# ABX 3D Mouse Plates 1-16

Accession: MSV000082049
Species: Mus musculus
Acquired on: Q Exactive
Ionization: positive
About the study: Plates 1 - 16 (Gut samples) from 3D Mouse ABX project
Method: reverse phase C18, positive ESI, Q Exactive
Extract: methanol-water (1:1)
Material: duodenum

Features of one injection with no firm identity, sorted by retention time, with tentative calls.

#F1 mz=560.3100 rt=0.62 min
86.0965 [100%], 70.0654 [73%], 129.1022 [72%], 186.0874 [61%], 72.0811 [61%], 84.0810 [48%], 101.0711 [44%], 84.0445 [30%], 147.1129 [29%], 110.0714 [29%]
Low-mass fragments fit 86.0965 C5H12N+, 72.0811 C4H10N+, 70.0654 C4H8N+. Possible markers: 86.0965 (leucine or isoleucine immonium), 70.0654 (proline immonium).

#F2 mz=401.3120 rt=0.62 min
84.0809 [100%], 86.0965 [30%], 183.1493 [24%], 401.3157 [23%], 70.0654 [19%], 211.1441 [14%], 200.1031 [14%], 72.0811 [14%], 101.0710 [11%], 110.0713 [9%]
Tentative composition C20H41N4O4+. Estimated probability 0.74.

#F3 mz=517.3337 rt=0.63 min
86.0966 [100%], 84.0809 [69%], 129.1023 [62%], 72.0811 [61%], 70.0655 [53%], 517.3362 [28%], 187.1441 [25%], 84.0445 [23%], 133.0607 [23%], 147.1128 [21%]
Tentative composition C23H45N6O7+. Estimated probability 0.67.

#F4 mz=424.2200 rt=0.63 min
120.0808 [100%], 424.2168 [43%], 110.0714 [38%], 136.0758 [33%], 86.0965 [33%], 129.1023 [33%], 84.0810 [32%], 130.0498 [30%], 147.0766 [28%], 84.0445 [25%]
Low-mass fragments fit 136.0758 C8H10NO+, 120.0808 C8H10N+, 110.0714 C5H8N3+. Possible markers: 136.0758 (tyrosine immonium), 120.0808 (phenylalanine immonium), 110.0714 (histidine immonium).

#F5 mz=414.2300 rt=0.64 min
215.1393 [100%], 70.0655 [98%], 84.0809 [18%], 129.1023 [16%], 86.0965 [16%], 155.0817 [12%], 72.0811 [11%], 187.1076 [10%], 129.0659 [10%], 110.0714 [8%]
Low-mass fragments fit 86.0965 C5H12N+, 84.0809 C5H10N+, 70.0655 C4H8N+. Possible markers: 86.0965 (leucine or isoleucine immonium), 84.0809 (lysine or pipecolate immonium), 70.0655 (proline immonium).

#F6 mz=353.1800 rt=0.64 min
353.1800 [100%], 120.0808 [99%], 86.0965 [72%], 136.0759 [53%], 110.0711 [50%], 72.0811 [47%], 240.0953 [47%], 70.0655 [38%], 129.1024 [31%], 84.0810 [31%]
Low-mass fragments fit 136.0759 C8H10NO+, 120.0808 C8H10N+, 86.0965 C5H12N+. Possible markers: 136.0759 (tyrosine immonium), 120.0808 (phenylalanine immonium), 86.0965 (leucine or isoleucine immonium).

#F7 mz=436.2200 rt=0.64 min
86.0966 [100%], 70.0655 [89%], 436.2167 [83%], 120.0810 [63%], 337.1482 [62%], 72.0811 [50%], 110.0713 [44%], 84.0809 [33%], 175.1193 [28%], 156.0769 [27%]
Likely formula C20H29N5O6 ([M+H]+, ion C20H30N5O6+). Class: Polypeptides. A better scan would help confirm this. Estimated probability 0.90.
Ranked candidates for C20H29N5O6 [M+H]+: CC(N)C(=O)NC(C)C(=O)NC(Cc1ccccc1)C(=O)NC(CCC(N)=O)C(=O)O (in silico) (0.16); other (0.84)

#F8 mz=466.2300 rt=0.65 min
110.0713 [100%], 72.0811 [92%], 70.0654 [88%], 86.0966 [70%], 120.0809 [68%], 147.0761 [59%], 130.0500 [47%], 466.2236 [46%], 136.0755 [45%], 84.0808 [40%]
Tentative composition C21H32N5O7+. Another ion of the same compound would help confirm this. Estimated probability 0.69.

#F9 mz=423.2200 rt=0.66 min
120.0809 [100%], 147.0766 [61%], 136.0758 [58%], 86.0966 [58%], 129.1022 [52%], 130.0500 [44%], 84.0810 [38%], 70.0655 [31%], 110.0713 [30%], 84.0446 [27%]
Tentative composition C15H31N6O8+. Another ion of the same compound would help confirm this. Estimated probability 0.68.

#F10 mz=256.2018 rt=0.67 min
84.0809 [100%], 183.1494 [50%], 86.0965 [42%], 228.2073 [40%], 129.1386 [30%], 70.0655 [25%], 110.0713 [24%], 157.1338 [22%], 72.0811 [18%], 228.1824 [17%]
Tentative composition C13H26N3O2+. Estimated probability 0.71.

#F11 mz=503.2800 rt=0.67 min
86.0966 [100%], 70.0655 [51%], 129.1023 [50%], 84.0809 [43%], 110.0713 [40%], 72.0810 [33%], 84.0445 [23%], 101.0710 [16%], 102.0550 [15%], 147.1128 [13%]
Tentative composition C21H39N6O8+. Another ion of the same compound would help confirm this. Estimated probability 0.80.

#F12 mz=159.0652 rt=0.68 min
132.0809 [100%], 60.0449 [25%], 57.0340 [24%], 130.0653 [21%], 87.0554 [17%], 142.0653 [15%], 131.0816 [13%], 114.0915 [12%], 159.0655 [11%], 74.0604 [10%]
Tentative composition C7H11O4+. A better scan would help confirm this.

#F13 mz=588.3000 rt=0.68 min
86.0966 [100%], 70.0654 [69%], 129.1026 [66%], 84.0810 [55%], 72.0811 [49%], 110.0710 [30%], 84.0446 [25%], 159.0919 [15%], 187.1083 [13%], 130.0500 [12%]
Tentative composition C24H42N7O10+. Another ion of the same compound would help confirm this. Estimated probability 0.64.

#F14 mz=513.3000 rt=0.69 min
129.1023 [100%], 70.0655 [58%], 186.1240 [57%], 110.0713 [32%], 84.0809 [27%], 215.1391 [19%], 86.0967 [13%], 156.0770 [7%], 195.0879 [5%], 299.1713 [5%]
Low-mass fragments fit 110.0713 C5H8N3+, 84.0809 C5H10N+, 70.0655 C4H8N+. Possible markers: 110.0713 (histidine immonium), 84.0809 (lysine or pipecolate immonium), 70.0655 (proline immonium).

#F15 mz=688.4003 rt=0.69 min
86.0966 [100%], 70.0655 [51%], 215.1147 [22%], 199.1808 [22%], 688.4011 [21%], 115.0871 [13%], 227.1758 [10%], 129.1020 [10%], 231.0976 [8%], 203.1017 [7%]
Likely formula C29H53N9O10 ([M+H]+, ion C29H54N9O10+). Estimated probability 0.78.

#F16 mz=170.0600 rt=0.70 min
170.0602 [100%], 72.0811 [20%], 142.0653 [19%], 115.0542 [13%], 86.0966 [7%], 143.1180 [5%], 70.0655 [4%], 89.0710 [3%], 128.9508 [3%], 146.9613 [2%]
Ion formula C11H8NO+; adduct and structure open.

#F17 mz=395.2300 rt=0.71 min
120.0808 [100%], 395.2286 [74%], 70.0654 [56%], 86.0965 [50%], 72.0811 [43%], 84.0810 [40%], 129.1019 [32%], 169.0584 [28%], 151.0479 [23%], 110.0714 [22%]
Low-mass fragments fit 120.0808 C8H10N+, 86.0965 C5H12N+, 70.0654 C4H8N+. Possible markers: 120.0808 (phenylalanine immonium), 86.0965 (leucine or isoleucine immonium), 70.0654 (proline immonium).

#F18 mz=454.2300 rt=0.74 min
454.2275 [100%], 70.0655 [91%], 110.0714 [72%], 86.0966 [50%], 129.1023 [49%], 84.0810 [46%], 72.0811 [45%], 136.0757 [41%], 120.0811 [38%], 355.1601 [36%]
Tentative composition C20H32N5O7+. Another ion of the same compound would help confirm this. Estimated probability 0.78.

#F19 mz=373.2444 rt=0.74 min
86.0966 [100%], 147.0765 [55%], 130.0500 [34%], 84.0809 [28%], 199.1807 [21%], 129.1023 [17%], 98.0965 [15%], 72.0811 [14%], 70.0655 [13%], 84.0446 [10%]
[M+H]+ of C17H32N4O5; a weak lead is Ile-Ile-Gln, CCC(C)C(N)C(=O)NC(C(=O)NC(CCC(N)=O)C(=O)O)C(C)CC or something close to it. Estimated probability 0.52.
Ranked candidates for C17H32N4O5 [M+H]+: Ile-Ile-Gln, CCC(C)C(N)C(=O)NC(C(=O)NC(CCC(N)=O)C(=O)O)C(C)CC (0.16); Ile-Leu-Gln, CCC(C)C(N)C(=O)NC(CC(C)C)C(=O)NC(CCC(N)=O)C(=O)O (0.05); Leu-Ile-Gln, CCC(C)C(NC(=O)C(N)CC(C)C)C(=O)NC(CCC(N)=O)C(=O)O (0.04); Leu-Leu-Gln, CC(C)CC(N)C(=O)NC(CC(C)C)C(=O)NC(CCC(N)=O)C(=O)O (0.04); other (0.71)

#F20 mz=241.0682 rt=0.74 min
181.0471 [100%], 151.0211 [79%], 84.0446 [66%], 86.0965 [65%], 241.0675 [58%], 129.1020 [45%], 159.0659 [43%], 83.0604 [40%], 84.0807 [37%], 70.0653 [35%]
Losses from the precursor: C2H4O2 to 181.0471. Low-mass fragments fit 84.0446 C4H6NO+, 83.0604 C4H7N2+, 70.0653 C4H8N+. Possible markers: 84.0446 (glutamate or glutamine fragment), 70.0653 (proline immonium).

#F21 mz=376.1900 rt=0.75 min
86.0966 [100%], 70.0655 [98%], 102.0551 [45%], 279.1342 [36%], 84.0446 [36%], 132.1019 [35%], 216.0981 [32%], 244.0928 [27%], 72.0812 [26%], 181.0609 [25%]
Tentative formulas, best first: C16H30N3O5S+ 0.56. If right, neutral C16H29N3O5S, [M+H]+. Low-mass fragments fit 102.0551 C4H8NO2+, 86.0966 C5H12N+, 70.0655 C4H8N+. Possible markers: 86.0966 (leucine or isoleucine immonium), 70.0655 (proline immonium).

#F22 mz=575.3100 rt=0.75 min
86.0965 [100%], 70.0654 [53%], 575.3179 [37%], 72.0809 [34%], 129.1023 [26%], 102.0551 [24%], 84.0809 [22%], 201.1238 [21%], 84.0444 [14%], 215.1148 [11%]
Low-mass fragments fit 86.0965 C5H12N+, 72.0809 C4H10N+, 70.0654 C4H8N+. Possible markers: 86.0965 (leucine or isoleucine immonium), 70.0654 (proline immonium).

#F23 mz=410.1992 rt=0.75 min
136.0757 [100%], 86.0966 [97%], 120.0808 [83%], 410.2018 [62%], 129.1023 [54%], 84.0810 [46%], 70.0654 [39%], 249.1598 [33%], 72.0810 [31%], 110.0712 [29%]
Tentative composition C16H29N5NaO6+. Another ion of the same compound would help confirm this. Estimated probability 0.60.

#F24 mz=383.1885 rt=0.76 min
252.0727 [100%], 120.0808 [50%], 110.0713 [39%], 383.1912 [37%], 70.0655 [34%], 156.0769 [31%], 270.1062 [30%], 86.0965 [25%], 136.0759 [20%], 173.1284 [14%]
Tentative composition C15H28N4NaO6+. Estimated probability 0.69.

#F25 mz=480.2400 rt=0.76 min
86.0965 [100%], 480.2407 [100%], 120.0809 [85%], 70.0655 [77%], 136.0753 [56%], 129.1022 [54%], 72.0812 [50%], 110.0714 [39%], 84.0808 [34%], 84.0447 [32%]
Low-mass fragments fit 120.0809 C8H10N+, 86.0965 C5H12N+, 70.0655 C4H8N+. Possible markers: 120.0809 (phenylalanine immonium), 86.0965 (leucine or isoleucine immonium), 70.0655 (proline immonium).

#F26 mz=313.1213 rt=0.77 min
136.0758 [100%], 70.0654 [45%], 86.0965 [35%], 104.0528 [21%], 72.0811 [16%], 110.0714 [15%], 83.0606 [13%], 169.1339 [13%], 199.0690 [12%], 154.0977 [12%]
Likely formula C14H20N2O4S ([M+H]+, ion C14H21N2O4S+). Estimated probability 0.90.
Ranked candidates for C14H20N2O4S [M+H]+: Methionyl-tyrosine, CSCCC(N)C(=O)NC(Cc1ccc(O)cc1)C(=O)O (0.49); Tyr-Met, CSCCC(NC(=O)C(N)Cc1ccc(O)cc1)C(=O)O (0.04); other (0.47)

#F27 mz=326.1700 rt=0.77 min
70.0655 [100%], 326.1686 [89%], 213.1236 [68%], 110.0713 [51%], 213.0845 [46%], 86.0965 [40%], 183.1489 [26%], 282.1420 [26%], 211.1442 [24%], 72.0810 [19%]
Likely formula C13H25N3O5 ([M+Na]+, ion C13H25N3NaO5+). Estimated probability 0.72.

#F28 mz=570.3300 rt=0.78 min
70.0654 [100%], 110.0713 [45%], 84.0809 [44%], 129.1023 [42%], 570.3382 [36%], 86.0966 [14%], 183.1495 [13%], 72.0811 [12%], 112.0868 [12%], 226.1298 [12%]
Tentative composition C29H48NO10+. The call may need more than this one scan. Estimated probability 0.70.

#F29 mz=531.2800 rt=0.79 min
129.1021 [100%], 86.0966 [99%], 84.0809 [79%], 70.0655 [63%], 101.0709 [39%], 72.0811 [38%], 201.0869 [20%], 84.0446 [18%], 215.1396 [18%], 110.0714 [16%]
Low-mass fragments fit 86.0966 C5H12N+, 84.0809 C5H10N+, 70.0655 C4H8N+. Possible markers: 86.0966 (leucine or isoleucine immonium), 84.0809 (lysine or pipecolate immonium), 70.0655 (proline immonium).

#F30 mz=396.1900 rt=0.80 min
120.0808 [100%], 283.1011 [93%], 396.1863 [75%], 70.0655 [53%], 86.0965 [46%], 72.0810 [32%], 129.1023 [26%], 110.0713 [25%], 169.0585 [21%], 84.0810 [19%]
Low-mass fragments fit 120.0808 C8H10N+, 86.0965 C5H12N+, 70.0655 C4H8N+. Possible markers: 120.0808 (phenylalanine immonium), 86.0965 (leucine or isoleucine immonium), 70.0655 (proline immonium).

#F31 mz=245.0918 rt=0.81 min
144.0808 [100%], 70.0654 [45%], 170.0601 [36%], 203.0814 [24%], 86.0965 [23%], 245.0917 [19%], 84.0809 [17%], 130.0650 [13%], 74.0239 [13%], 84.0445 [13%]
Tentative composition C13H13N2O3+. A better scan would help confirm this. Estimated probability 0.89.
Ranked candidates for C13H12N2O3 [M+H]+: 2-[2-(1H-indol-3-yl)-4-oxoazetidin-1-yl]acetic acid, O=C(O)CN1C(=O)CC1c1c[nH]c2ccccc12 (0.10); O=Cn1c2c(c3ccccc31)CC(C(=O)O)NC2 (0.07); other (0.83)

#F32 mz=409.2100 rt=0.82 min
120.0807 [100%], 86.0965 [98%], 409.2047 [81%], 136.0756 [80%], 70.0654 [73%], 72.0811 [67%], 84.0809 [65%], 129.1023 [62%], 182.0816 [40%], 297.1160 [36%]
Tentative formulas, best first: C16H33N4O6S+ 0.08. Low-mass fragments fit 136.0756 C8H10NO+, 120.0807 C8H10N+, 86.0965 C5H12N+. Possible markers: 136.0756 (tyrosine immonium), 120.0807 (phenylalanine immonium), 86.0965 (leucine or isoleucine immonium).

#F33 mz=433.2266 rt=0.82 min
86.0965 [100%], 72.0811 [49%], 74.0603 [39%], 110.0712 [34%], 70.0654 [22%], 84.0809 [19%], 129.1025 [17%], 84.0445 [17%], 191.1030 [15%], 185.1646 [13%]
Tentative composition C18H33N4O8+. Estimated probability 0.69.

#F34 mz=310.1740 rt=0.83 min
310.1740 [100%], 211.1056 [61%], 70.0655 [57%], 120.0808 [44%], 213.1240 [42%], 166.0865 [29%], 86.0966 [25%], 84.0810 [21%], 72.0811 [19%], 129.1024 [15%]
Likely formula C13H25N3O4 ([M+Na]+, ion C13H25N3NaO4+). Estimated probability 0.73.
